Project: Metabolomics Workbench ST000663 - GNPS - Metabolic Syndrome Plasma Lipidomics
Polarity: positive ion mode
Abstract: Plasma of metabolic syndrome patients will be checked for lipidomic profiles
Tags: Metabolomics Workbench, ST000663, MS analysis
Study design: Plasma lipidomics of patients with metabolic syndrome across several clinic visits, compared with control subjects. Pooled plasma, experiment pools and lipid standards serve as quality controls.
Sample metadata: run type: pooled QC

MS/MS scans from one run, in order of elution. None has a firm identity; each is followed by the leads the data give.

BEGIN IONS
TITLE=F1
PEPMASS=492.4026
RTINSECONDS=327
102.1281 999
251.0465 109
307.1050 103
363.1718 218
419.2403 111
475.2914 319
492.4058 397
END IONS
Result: Ion formula probably C30H54NO4+. This spectrum alone may not be enough to confirm it. Estimated probability 0.73.

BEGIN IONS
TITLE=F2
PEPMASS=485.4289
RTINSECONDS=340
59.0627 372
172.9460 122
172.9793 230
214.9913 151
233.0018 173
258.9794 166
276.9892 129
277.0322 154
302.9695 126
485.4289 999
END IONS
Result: Ion formula probably C28H57N2O4+. This ion alone may not settle the call. Much of the strong signal is not assigned to this ion.

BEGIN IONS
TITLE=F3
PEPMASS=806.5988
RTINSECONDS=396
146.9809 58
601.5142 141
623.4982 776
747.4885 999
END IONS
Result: Ion formula probably C45H86NNaO7P+. This ion alone may not settle the call.

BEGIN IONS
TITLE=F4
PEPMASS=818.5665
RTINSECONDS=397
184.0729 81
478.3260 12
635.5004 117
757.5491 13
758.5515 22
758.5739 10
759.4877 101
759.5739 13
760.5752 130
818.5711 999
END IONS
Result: Ion formula probably C45H82NNaO8P+. Estimated probability 0.66.
Fragment ions: 818.5711 = precursor; 759.4877 = C42H73NaO8P+ (C3H9N lost); 757.5491 = C44H79NaO6P+ (CH3NO2 lost)

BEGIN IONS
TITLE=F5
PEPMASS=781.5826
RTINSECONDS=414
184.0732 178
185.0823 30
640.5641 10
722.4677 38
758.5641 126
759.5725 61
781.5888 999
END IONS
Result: Ion formula probably C44H82N2O7P+.

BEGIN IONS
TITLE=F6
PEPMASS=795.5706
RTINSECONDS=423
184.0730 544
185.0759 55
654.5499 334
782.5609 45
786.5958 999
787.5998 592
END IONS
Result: Ion formula probably C45H81NO8P+. What was isolated is the M+1 isotope of that ion.

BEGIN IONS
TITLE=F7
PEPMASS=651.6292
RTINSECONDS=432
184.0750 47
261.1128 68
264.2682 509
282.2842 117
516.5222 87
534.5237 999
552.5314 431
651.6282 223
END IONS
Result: Reads as inorganic or metal-containing ion. Estimated probability 0.80.

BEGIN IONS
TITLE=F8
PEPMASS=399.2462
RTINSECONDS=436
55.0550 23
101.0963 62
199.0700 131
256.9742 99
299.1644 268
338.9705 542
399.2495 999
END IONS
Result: Ion formula probably C18H40O7P+.

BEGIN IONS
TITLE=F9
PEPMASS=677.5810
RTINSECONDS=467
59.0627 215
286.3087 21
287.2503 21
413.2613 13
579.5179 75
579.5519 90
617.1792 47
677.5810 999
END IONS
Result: Ion formula probably C41H77N2O5+. This ion alone may not settle the call.

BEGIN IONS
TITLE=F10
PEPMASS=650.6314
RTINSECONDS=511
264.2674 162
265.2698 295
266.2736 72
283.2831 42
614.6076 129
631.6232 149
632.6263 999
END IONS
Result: Ion formula probably C42H82NO3+. What was isolated is the M+2 isotope of that ion.

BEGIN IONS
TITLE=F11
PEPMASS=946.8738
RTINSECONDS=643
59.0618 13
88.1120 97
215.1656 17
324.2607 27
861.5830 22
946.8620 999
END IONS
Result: Ion formula probably C60H116NO6+. Estimated probability 0.71.
Fragment ions: 215.1656 = C15H21N+•

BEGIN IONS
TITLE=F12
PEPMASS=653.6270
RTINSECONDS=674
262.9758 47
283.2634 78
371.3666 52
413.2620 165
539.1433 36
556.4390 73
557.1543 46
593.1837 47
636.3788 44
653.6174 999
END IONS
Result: Unknown.

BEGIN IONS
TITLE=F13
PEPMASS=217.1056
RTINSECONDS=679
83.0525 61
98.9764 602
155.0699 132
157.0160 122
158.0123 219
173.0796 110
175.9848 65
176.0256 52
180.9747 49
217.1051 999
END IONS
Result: Ion formula probably C10H17O5+. This spectrum alone may not be enough to confirm it.

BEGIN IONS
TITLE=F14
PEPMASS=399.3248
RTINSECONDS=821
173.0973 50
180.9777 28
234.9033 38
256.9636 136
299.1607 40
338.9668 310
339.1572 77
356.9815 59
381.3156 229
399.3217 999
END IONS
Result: Mass differences fit H2O to 381.3156.

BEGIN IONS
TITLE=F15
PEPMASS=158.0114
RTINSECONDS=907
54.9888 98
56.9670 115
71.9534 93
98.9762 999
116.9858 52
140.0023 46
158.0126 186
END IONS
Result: Reads as inorganic or metal-containing ion. Estimated probability 0.80.

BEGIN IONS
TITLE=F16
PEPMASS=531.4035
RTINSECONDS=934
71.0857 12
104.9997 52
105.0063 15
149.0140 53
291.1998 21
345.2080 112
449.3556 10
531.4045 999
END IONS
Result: [M+H]+ of C30H58O5S; a weak lead is CCCCCCCCCCCCOC(=O)CCSCCC(=O)OCCCCCCC(O)CCCCC or something close to it. Estimated probability 0.59.
Fragment ions: 531.4045 = precursor; 345.2080 = C18H33O4S+; 291.1998 = C15H31O3S+; 104.9997 = C3H5O2S+; 71.0857 = C5H11+
Structure candidates for C30H58O5S [M+H]+, most likely first: Didodecyl 3,3'-sulphinylbispropionate, CCCCCCCCCCCCOC(=O)CC[S+]([O-])CCC(=O)OCCCCCCCCCCCC: 0.30; CCCCCCCCCCCCOC(=O)CCSCCC(=O)OCCCCCCC(O)CCCCC: 0.13; CCCCCCCCCCCCOC(=O)CCSCC(O)C(=O)OCCCCCCCCCCCC: 0.04; other: 0.53

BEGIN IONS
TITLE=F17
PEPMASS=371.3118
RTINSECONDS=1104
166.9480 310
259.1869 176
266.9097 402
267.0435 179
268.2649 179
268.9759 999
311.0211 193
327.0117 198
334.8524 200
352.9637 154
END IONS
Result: Ion formula probably C22H43O4+. This spectrum alone may not be enough to confirm it. Much of the strong signal is not assigned to this ion.
